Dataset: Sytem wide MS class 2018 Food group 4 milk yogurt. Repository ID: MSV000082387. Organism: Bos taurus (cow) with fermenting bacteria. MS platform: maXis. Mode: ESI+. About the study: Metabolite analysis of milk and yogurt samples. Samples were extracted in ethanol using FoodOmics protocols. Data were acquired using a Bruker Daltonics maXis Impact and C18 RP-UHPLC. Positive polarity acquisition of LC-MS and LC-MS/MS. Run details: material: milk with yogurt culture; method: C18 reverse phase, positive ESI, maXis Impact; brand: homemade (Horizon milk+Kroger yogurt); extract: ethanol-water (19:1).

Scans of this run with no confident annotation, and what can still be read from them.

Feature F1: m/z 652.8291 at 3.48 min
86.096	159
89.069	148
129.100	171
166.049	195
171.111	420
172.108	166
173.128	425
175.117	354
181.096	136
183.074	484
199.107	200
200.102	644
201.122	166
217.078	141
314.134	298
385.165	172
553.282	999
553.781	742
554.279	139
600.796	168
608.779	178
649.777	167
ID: Low-mass fragments fit 172.108 C7H14N3O2+, 86.096 C5H12N+. Possible markers: 86.096 (leucine or isoleucine immonium). No confident formula. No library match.

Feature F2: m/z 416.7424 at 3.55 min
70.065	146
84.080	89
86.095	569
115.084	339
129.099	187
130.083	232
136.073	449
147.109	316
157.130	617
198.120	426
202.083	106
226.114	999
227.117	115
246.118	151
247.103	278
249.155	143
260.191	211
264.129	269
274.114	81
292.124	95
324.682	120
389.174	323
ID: Low-mass fragments fit 70.065 C4H8N+. No confident formula. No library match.

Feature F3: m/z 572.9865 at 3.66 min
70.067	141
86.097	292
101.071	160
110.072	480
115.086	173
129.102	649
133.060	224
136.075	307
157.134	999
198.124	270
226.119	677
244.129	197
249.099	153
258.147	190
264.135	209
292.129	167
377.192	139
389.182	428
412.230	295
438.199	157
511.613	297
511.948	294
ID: Low-mass fragments fit 157.134 C8H17N2O+, 129.102 C6H13N2O+, 115.086 C5H11N2O+, 101.071 C4H9N2O+, 86.097 C5H12N+. Possible markers: 86.097 (leucine or isoleucine immonium). No confident formula. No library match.

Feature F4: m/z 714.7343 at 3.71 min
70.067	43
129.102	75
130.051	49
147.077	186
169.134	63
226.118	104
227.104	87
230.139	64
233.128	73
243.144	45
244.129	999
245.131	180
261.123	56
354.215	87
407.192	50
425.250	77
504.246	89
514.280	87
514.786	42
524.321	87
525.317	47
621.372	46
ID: Low-mass fragments fit 169.134 C9H17N2O+, 147.077 C5H11N2O3+. No confident formula. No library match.

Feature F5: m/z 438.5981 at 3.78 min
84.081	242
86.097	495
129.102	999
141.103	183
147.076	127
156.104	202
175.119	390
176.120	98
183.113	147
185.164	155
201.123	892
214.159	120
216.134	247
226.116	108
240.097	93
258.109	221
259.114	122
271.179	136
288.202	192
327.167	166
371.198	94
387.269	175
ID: Low-mass fragments fit 147.076 C5H11N2O3+, 141.103 C7H13N2O+, 129.102 C6H13N2O+, 86.097 C5H12N+, 84.081 C5H10N+. Possible markers: 86.097 (leucine or isoleucine immonium), 84.081 (lysine or pipecolate immonium). No confident formula. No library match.

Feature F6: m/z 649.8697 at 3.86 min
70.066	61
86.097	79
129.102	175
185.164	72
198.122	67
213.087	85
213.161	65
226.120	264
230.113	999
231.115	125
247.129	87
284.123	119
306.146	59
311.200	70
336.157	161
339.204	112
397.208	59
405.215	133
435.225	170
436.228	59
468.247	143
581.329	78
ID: Low-mass fragments fit 86.097 C5H12N+, 70.066 C4H8N+. No confident formula. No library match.

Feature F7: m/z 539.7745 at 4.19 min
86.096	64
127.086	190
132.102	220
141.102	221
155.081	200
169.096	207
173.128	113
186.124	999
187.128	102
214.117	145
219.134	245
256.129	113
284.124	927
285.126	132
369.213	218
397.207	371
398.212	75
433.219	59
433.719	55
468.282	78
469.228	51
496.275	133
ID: Low-mass fragments fit 173.128 C8H17N2O2+, 155.081 C7H11N2O2+, 86.096 C5H12N+. No confident formula. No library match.

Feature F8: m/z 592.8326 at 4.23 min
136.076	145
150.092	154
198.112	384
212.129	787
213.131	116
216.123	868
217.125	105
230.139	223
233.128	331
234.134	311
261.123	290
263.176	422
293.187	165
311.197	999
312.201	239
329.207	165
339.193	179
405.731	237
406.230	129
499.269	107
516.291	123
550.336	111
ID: Low-mass fragments fit 150.092 C9H12NO+, 136.076 C8H10NO+. No confident formula. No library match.

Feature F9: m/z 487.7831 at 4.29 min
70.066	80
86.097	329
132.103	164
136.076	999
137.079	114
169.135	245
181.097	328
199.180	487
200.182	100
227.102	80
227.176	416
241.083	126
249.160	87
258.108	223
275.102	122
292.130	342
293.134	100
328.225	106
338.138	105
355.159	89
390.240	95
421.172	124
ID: Low-mass fragments fit 136.076 C8H10NO+, 70.066 C4H8N+. Possible markers: 136.076 (tyrosine immonium). No confident formula. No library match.

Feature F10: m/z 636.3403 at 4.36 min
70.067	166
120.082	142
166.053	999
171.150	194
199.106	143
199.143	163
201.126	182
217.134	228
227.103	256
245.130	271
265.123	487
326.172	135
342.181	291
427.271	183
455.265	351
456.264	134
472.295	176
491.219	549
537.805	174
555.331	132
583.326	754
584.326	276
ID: Low-mass fragments fit 171.150 C9H19N2O+. No confident formula. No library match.

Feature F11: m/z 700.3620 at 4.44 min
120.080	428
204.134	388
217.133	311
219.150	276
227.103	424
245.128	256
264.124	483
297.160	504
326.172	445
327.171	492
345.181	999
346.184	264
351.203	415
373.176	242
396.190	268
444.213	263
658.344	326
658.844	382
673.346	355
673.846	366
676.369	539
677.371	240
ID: Low-mass fragments fit 120.080 C8H10N+. Possible markers: 120.080 (phenylalanine immonium). No confident formula. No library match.

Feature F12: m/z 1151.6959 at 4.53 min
244.129	13	C10H18N3O4+
410.256	16
441.244	10
475.220	10
583.337	12
603.282	11
682.394	41
683.398	15
1007.554	9	C50H75N10O12+
1057.540	12
1096.574	10
1151.694	999	C56H91N14O12+ precursor
ID: Ion formula probably C56H91N14O12+. A better scan would help confirm this. Estimated probability 0.70.
Candidates for C56H90N14O12 [M+H]+, with the chance of each: CCC(C)C(NC(=O)C(NC(=O)C1CCCN1C(=O)C(Cc1ccccc1)NC(=O)C1CCCN1C(=O)CNC(=O)C(CCCN=C(N)N)NC(=O)C(NC(=O)C1CCCN1C(=O)CN)C(C)C)C(C)CC)C(=O)NC(C(=O)O)C(C)C (0.24) | not listed (0.76)

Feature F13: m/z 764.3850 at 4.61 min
86.096	211	C5H12N+
101.071	177	C4H9N2O+
120.080	999	C8H10N+
121.085	145
233.163	233
245.186	524	C12H25N2O3+
261.160	156	C15H21N2O2+
392.253	158	C21H34N3O4+
410.195	260
425.202	352
425.704	219
434.206	139	C25H28N3O4+
443.211	293
445.715	133
460.718	272
461.220	178	C14H33N6O11+
478.733	167
524.737	129
550.752	126
551.253	129
559.754	221
560.258	131
ID: Ion formula probably C35H54N7O12+. Estimated probability 0.54.

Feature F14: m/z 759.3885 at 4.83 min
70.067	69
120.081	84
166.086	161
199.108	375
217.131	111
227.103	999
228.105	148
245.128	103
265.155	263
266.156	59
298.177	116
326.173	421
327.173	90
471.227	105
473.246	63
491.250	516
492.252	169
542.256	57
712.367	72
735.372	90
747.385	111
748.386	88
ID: Low-mass fragments fit 120.081 C8H10N+. Formula candidates: C40H59N2O10S+, score 0.11. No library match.

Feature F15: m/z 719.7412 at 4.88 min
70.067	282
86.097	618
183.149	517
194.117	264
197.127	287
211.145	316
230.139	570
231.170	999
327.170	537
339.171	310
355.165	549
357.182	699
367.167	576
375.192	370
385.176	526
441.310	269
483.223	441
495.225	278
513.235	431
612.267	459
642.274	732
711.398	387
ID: Low-mass fragments fit 86.097 C5H12N+. Possible markers: 86.097 (leucine or isoleucine immonium). No confident formula. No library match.

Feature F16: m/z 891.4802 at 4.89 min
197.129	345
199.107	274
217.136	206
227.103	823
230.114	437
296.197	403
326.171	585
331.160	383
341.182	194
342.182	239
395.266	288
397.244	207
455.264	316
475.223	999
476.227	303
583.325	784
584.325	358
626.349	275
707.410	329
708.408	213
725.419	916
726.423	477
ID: No confident formula. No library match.

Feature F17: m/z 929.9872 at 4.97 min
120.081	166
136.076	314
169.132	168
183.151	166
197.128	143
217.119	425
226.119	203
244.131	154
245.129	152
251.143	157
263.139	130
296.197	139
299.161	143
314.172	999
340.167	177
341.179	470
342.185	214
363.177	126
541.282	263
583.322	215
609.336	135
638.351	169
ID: Low-mass fragments fit 136.076 C8H10NO+, 120.081 C8H10N+. Possible markers: 136.076 (tyrosine immonium), 120.081 (phenylalanine immonium). No confident formula. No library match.

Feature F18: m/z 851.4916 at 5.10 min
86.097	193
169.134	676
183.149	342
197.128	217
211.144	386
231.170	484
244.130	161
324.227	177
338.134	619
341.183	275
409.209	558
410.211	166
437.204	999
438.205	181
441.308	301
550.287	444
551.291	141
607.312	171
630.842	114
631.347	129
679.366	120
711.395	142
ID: Low-mass fragments fit 169.134 C9H17N2O+, 86.097 C5H12N+. Possible markers: 86.097 (leucine or isoleucine immonium). No confident formula. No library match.

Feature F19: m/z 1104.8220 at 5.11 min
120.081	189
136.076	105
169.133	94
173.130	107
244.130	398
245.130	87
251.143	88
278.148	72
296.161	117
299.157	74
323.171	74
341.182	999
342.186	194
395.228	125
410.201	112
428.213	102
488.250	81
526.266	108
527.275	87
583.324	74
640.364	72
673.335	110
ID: Low-mass fragments fit 136.076 C8H10NO+, 120.081 C8H10N+. Possible markers: 120.081 (phenylalanine immonium). No confident formula. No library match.

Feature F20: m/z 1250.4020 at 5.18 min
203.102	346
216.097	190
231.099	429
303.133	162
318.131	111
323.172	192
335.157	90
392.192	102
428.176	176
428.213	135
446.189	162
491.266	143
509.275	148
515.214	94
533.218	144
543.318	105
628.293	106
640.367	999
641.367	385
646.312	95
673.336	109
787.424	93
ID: No confident formula. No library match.

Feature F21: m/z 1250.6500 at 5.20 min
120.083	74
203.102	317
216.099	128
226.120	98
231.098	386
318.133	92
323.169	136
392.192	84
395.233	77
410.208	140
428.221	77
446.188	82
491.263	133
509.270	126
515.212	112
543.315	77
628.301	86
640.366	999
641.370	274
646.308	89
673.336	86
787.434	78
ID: No confident formula. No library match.

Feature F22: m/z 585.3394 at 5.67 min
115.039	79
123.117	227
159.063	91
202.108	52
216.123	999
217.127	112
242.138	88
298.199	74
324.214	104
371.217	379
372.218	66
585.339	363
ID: Low-mass fragments fit 123.117 C9H15+, 115.039 C5H7O3+. No confident formula. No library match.
